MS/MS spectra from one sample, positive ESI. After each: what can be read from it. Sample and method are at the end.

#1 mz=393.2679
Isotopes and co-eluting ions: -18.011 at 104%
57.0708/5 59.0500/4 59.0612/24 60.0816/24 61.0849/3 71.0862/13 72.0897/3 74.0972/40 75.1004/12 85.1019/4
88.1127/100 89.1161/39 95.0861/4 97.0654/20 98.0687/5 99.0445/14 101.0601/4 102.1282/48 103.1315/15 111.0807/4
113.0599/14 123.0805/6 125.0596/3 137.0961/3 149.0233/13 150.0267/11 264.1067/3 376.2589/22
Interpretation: By mass alone: 123.0805 C8H11O+, 113.0599 C6H9O2+, 102.1282 C6H16N+, 99.0445 C5H7O2+, 97.0654 C6H9O+, 88.1127 C5H14N+, 74.0972 C4H12N+, 71.0862 C5H11+. RT = 7.9 min Energy setting: 30.

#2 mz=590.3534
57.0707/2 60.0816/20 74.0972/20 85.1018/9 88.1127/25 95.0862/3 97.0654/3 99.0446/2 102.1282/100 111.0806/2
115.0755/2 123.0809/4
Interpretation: By mass alone: 102.1282 C6H16N+, 88.1127 C5H14N+, 85.1018 C6H13+, 74.0972 C4H12N+. Formula candidates: C29H52NO11+ (69% of fragment height). The spectrum may be mixed. RT = 8.6 min Energy setting: 30.

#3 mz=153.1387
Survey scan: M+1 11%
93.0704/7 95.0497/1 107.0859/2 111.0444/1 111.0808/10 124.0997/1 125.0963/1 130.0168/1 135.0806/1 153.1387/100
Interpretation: Ion formula probably C9H17N2+. RT = 8.5 min Energy setting: 30.

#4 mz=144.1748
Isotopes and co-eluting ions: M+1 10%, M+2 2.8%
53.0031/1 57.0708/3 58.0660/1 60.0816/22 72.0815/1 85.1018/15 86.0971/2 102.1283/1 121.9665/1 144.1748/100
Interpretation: Ion formula probably C9H22N+. This spectrum alone may not be enough to confirm it. (p = 0.84). RT = 8.6 min Energy setting: 30.
Peaks: 57.0708 C4H9+ (loss of C5H13N) | 60.0816 C3H10N+ (loss of C6H12) | 85.1018 C6H13+ (loss of C3H9N) | 86.0971 C5H12N+ (loss of C4H10) | 102.1283 C6H16N+ (loss of C3H6) | 144.1748 C9H22N+ (precursor)

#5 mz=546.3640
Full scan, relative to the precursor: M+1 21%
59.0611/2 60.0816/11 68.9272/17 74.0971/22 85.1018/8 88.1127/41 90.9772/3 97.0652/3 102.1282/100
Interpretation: By mass alone: 102.1282 C6H16N+, 88.1127 C5H14N+, 85.1018 C6H13+, 74.0971 C4H12N+. Formula candidates: C28H52NO9+ (62% of fragment height). RT = 8.4 min Energy setting: 30.

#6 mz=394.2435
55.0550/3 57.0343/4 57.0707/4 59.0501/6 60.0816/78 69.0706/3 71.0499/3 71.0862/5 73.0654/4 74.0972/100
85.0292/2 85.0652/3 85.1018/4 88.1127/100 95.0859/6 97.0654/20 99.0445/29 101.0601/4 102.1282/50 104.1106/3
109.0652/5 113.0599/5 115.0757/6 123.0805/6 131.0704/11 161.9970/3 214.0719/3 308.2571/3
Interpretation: By mass alone: 131.0704 C6H11O3+, 123.0805 C8H11O+, 115.0757 C6H11O2+, 102.1282 C6H16N+, 99.0445 C5H7O2+, 97.0654 C6H9O+, 95.0859 C7H11+, 88.1127 C5H14N+, 74.0972 C4H12N+, 71.0862 C5H11+. The spectrum may be mixed. RT = 8.5 min Energy setting: 30.

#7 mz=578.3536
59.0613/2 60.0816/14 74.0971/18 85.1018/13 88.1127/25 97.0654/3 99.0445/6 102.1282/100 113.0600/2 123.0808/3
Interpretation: Formula candidates: C28H52NO11+ (71% of fragment height). Under C28H52NO11+: main product ions: 99.0445 C5H7O2+, 85.1018 C6H13+. The spectrum may be mixed. RT = 8.6 min Energy setting: 30.

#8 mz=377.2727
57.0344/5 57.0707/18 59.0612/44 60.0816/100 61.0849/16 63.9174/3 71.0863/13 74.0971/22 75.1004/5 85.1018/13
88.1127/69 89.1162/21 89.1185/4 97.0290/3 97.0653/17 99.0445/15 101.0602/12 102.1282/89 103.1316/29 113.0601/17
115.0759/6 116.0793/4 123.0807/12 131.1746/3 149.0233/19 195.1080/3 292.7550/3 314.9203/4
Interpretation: By mass alone: 123.0807 C8H11O+, 115.0759 C6H11O2+, 113.0601 C6H9O2+, 102.1282 C6H16N+, 101.0602 C5H9O2+, 99.0445 C5H7O2+, 97.0653 C6H9O+, 88.1127 C5H14N+, 85.1018 C6H13+, 74.0971 C4H12N+, 71.0863 C5H11+, 57.0707 C4H9+. The spectrum may be mixed. RT = 8.0 min Energy setting: 30.

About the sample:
Organism: Homo sapiens
Instrument: Thermo Q Exactive Orbitrap
Extract: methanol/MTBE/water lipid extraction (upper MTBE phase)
Strain: MiaPaCa-2
Material: pancreatic cancer cells
Sample: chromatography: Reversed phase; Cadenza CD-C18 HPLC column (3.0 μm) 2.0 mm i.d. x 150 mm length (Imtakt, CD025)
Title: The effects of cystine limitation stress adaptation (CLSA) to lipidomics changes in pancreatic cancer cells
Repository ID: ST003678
